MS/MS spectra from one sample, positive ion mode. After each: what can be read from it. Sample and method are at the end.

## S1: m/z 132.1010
132.102	0.829 <C6H14NO2+ precursor>
115.009	0.099
113.962	0.087
112.028	0.260
90.977	0.081
86.096	1.000 <C5H12N+ loss of CH2O2>
C6H14NO2+; most likely C6H13NO2 as [M+H]+. No structure assigned. Class: Carboxylic acids and derivatives. Confidence 0.86. Elutes at 5.6 min.
Ranked candidates for C6H13NO2 [M+H]+: Isoleucine, CCC(C)C(N)C(=O)O (0.30) | Leucine, CC(C)CC(N)C(=O)O (0.04) | other (0.66)

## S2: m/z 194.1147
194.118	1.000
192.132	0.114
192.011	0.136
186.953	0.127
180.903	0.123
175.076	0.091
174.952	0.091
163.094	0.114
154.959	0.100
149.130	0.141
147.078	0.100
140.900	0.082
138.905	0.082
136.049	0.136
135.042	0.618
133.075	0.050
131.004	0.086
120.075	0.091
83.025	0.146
Losses from the precursor: C3H9N to 135.042. No formula scored well. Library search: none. Elutes at 5.1 min.

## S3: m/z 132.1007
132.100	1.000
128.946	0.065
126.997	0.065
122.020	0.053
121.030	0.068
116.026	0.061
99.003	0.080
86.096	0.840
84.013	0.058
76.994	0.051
Losses from the precursor: CH2O2 to 86.096. Tentative formulas, best first: C6H14NO2+, score 0.14. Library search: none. Elutes at 5.6 min.

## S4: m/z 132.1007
132.100	1.000 <C6H14NO2+ precursor>
123.077	0.037
119.004	0.057
113.965	0.091
110.977	0.048
102.024	0.059
99.043	0.052
86.096	0.582 <C5H12N+ loss of CH2O2>
86.067	0.036
C6H14NO2+; most likely C6H13NO2 as [M+H]+. No structure assigned. Confidence 0.74. Elutes at 5.1 min.
Ranked candidates for C6H13NO2 [M+H]+: Isoleucine, CCC(C)C(N)C(=O)O (0.21) | Leucine, CC(C)CC(N)C(=O)O (0.04) | other (0.75)

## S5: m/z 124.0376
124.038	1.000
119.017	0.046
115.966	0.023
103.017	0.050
Likely inorganic or metal-containing ion. A better scan would help confirm this. Confidence 0.54. Elutes at 6.2 min.

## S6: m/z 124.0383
124.038	1.000 <C6H6NO2+ precursor>
114.967	0.043
112.024	0.048
99.948	0.048
80.050	0.095 <C5H6N+ loss of CO2>
78.033	0.067 <C5H4N+ loss of CH2O2>
Tentatively nicotinic acid, O=C(O)c1cccnc1 (C6H5NO2, [M+H]+). Class: Pyridines and derivatives. Confidence 0.63. Elutes at 6.0 min.
Ranked candidates for C6H5NO2 [M+H]+: nicotinic acid, O=C(O)c1cccnc1 (0.63) | Isonicotinic acid, O=C(O)c1ccncc1 (0.06) | other (0.31)

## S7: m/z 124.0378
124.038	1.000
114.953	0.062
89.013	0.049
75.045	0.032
Tentative composition C6H6NO2+. A better scan would help confirm this. Elutes at 5.9 min.

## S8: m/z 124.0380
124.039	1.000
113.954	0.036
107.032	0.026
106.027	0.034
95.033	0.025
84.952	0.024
Ion formula C6H6NO2+; adduct and structure open. A better scan would help confirm this. Elutes at 5.5 min.

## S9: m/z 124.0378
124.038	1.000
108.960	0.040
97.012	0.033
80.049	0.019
Ion formula C6H6NO2+; adduct and structure open. A better scan would help confirm this. Elutes at 5.6 min.

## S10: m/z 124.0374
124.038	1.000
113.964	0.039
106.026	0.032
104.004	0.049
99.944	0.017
Tentative composition C4H7NNaO2+. A better scan would help confirm this. Elutes at 5.1 min.

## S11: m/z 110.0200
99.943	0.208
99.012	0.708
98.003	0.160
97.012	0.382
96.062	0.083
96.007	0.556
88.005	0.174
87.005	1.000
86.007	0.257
Likely magnesium adduct ion: MgC2H7O2Na+. Confidence 0.81. Elutes at 5.2 min.

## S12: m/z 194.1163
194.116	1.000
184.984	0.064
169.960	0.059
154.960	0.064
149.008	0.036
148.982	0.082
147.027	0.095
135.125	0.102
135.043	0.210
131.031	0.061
Ion formula C11H16NO2+; adduct and structure open. A better scan would help confirm this. Elutes at 5.1 min.

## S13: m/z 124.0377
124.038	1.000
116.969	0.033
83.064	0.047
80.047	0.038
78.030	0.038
Tentative composition C4H7NNaO2+. A better scan would help confirm this. Elutes at 5.4 min.

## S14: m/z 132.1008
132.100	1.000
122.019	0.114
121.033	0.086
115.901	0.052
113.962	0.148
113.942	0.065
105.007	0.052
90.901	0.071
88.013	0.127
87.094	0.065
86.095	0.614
Ion formula C6H14NO2+; adduct and structure open. A better scan would help confirm this. Elutes at 5.6 min.

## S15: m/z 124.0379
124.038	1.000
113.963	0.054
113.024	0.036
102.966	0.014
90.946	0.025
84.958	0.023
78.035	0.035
Ion formula C6H6NO2+; adduct and structure open. A better scan would help confirm this. Elutes at 5.3 min.

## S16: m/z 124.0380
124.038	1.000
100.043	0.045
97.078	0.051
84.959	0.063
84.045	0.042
Tentative composition C6H6NO2+. A better scan would help confirm this. Elutes at 6.1 min.

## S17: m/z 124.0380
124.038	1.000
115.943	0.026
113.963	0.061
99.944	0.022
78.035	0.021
Ion formula C6H6NO2+; adduct and structure open. A better scan would help confirm this. Elutes at 5.8 min.

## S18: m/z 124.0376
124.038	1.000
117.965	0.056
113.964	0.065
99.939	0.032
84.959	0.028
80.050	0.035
Tentative composition C4H7NNaO2+. A better scan would help confirm this. Elutes at 5.4 min.

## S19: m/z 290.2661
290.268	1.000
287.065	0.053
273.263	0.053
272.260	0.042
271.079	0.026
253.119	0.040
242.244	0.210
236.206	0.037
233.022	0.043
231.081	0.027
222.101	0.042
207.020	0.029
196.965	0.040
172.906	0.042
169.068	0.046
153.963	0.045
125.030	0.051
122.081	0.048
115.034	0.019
Tentative composition C16H36NO3+. A better scan would help confirm this. Elutes at 5.7 min.

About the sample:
Mass spectrometer: maXis
Run details: run type: blank; method: reverse phase C18, ESI positive, maXis Impact HD
Title: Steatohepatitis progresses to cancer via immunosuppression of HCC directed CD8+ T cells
